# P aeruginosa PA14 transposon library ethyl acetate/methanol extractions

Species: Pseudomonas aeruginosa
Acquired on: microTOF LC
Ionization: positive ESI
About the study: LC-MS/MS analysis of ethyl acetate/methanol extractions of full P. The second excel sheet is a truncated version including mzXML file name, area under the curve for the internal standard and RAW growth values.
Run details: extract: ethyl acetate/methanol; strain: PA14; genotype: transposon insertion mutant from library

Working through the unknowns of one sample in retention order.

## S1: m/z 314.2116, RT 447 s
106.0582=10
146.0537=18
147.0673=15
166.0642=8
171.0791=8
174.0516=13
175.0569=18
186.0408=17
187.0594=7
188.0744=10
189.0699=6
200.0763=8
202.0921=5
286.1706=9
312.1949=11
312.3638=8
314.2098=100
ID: Ion formula probably C20H28NO2+. This scan alone may not settle the call.

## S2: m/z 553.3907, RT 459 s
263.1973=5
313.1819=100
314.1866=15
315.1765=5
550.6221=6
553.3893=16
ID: Likely formula C30H58O5S ([M+Na]+, ion C30H58NaO5S+).
Structure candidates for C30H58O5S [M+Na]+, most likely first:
  Didodecyl 3,3'-sulphinylbispropionate, CCCCCCCCCCCCOC(=O)CC[S+]([O-])CCC(=O)OCCCCCCCCCCCC (37%)
  something else (63%)
Peak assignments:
  263.1973 = C15H28NaO2+
  553.3893 = C30H58NaO5S+ (precursor)

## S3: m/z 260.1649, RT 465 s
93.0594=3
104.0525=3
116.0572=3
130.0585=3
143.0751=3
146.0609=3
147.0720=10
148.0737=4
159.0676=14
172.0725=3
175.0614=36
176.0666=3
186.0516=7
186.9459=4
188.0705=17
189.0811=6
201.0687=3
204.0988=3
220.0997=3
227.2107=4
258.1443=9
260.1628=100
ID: Likely formula C16H21NO2 ([M+H]+, ion C16H22NO2+). This scan alone may not settle the call.
Structure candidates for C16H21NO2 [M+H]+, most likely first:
  2-heptyl-3-hydroxy-4(1H)-Quinolone, CCCCCCCc1nc2ccccc2c(O)c1O (26%)
  something else (74%)
Peak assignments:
  146.0609 = C9H8NO+
  188.0705 = C11H10NO2+
  260.1628 = C16H22NO2+ (precursor)

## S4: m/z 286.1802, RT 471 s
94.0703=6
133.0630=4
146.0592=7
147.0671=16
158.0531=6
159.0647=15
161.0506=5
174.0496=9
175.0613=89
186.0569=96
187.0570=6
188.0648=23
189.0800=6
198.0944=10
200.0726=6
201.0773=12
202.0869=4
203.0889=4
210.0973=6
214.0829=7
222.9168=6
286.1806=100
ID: Likely calcium adduct ion: CaC15H29NNa+.

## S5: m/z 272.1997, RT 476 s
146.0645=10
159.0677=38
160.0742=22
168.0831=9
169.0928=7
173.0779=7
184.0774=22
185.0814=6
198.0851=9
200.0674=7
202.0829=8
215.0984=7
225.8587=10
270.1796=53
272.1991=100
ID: Likely formula C18H25NO ([M+H]+, ion C18H26NO+).

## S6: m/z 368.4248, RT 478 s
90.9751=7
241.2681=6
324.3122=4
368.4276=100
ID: Ion formula probably C25H54N+.

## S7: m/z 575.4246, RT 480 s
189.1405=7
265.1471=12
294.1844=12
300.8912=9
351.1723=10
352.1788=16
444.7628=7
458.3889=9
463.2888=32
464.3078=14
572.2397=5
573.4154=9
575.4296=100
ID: Ion formula probably C33H60NaO6+. This scan alone may not settle the call.

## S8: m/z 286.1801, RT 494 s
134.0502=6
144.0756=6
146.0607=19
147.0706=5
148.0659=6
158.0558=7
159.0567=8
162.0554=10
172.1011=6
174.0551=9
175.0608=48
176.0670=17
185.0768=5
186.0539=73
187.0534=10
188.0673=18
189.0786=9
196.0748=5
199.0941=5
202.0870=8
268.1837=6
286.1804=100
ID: Ion formula probably C18H24NO2+. This scan alone may not settle the call.
Peak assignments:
  146.0607 = C9H8NO+
  162.0554 = C9H8NO2+
  174.0551 = C10H8NO2+
  186.0539 = C11H8NO2+
  202.0870 = C12H12NO2+
  286.1804 = C18H24NO2+ (precursor)

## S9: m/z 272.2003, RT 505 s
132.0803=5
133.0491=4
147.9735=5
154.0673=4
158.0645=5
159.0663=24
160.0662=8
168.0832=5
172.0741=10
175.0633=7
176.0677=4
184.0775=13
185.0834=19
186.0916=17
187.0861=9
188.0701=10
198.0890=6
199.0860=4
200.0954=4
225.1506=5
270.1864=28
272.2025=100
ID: Ion formula probably C18H26NO+. This scan alone may not settle the call.

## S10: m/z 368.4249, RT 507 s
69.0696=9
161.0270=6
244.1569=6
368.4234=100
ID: Ion formula probably C25H54N+.
